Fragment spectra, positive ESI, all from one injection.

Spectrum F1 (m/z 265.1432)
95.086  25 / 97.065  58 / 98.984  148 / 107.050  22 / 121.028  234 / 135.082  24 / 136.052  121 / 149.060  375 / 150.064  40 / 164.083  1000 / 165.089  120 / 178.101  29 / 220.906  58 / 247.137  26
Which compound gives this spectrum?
C15H21O4+; most likely C15H20O4 as [M+H]+. No structure assigned. Estimated probability 0.83. It comes off at 312 s.
Peaks:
  97.065 C6H9O+
  121.028 C7H5O2+
  149.060 C9H9O2+

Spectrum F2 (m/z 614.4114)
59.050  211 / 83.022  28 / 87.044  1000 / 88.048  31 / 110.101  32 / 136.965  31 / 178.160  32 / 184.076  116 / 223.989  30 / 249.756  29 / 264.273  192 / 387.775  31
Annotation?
Ion formula probably C29H60NO12+. Estimated probability 0.52. It comes off at 312 s.
Peaks:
  59.050 C3H7O+
  87.044 C4H7O2+
  184.076 C12H10NO+

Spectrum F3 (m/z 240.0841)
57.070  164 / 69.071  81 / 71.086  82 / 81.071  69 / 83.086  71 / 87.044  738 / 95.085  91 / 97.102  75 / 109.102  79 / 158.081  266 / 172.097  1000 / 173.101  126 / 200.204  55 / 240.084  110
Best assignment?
Ion formula probably C9H15NNaO5+. Another ion of the same compound would help confirm this. Estimated probability 0.58. It comes off at 315 s.
Peaks:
  57.070 C4H9+
  69.071 C5H9+
  71.086 C5H11+
  81.071 C6H9+
  83.086 C6H11+
  87.044 C4H7O2+
  95.085 C7H11+
  97.102 C7H13+
  109.102 C8H13+
  158.081 C7H12NO3+
  172.097 C8H14NO3+
  240.084 C9H15NNaO5+ (precursor)

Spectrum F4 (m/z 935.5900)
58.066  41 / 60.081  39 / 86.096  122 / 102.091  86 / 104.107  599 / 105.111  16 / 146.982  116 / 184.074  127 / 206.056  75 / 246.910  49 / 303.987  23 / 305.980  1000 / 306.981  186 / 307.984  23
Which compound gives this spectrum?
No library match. No formula scored well. It comes off at 335 s.

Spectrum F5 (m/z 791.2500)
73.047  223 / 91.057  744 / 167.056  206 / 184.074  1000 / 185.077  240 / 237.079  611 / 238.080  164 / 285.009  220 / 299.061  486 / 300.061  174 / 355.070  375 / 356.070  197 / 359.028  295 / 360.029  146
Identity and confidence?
Likely siloxane background ion. Estimated probability 0.95. It comes off at 338 s.

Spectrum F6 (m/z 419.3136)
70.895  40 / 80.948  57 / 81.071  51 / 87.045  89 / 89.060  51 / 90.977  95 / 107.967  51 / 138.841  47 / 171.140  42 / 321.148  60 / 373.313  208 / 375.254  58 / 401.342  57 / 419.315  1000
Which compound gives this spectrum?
Ion formula probably C26H43O4+. The call may need more than this one scan. It comes off at 344 s.

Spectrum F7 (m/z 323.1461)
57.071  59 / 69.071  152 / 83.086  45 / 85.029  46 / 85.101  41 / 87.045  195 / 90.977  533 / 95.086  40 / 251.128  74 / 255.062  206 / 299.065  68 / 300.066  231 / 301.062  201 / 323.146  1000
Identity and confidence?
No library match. No formula scored well. It comes off at 355 s.

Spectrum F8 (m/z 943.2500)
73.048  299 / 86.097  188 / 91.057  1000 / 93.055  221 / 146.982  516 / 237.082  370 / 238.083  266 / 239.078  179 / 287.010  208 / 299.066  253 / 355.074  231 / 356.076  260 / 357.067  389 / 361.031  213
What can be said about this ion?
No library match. No formula scored well. It comes off at 358 s.

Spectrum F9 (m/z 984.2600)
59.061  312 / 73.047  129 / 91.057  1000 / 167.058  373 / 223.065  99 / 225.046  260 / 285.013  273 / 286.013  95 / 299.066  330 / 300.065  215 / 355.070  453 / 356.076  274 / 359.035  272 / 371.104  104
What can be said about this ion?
Likely siloxane background ion. Estimated probability 0.95. It comes off at 360 s.

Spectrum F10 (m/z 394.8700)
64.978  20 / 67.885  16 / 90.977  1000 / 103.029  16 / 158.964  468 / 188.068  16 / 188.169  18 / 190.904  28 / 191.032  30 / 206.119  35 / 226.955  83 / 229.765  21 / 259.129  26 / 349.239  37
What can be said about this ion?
Likely inorganic or metal-containing ion. Estimated probability 0.80. It comes off at 394 s.

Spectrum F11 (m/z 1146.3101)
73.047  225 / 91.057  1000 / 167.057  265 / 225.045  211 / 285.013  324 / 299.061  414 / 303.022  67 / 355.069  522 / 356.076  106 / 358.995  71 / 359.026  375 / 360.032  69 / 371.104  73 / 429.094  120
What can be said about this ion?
Likely siloxane background ion. Estimated probability 0.95. It comes off at 404 s.

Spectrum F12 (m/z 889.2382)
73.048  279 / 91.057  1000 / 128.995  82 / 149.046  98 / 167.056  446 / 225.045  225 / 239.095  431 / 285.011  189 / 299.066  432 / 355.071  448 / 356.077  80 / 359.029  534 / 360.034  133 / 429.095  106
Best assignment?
Likely siloxane background ion. Estimated probability 0.95. It comes off at 409 s.

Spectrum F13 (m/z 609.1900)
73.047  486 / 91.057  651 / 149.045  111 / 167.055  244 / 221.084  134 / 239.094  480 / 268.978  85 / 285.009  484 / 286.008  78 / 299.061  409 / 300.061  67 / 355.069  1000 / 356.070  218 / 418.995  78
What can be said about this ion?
Likely siloxane background ion. Estimated probability 0.95. It comes off at 424 s.

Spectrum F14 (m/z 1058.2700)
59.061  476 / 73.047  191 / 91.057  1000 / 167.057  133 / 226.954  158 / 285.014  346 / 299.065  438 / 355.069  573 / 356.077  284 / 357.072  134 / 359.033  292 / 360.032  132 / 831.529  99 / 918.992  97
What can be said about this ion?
Likely siloxane background ion. This scan alone may not settle the call. Estimated probability 0.93. It comes off at 452 s.

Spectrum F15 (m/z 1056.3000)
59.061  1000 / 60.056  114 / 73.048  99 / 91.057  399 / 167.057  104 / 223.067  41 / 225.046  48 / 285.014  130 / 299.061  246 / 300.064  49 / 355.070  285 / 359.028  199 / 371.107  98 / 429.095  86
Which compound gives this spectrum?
Likely siloxane background ion. This scan alone may not settle the call. Estimated probability 0.93. It comes off at 454 s.

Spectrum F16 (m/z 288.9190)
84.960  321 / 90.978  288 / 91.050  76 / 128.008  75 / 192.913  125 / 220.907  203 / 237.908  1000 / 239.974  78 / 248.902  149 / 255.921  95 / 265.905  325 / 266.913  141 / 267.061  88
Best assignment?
Likely inorganic or metal-containing ion. Estimated probability 0.80. It comes off at 519 s.

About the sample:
Mass spectrometer: Q Exactive
Preparation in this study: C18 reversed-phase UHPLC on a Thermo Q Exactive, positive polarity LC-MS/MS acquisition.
Method: C18 RP-UHPLC, positive mode, Q Exactive
Run type: pooled QC
Dataset: ONR HumanStudy
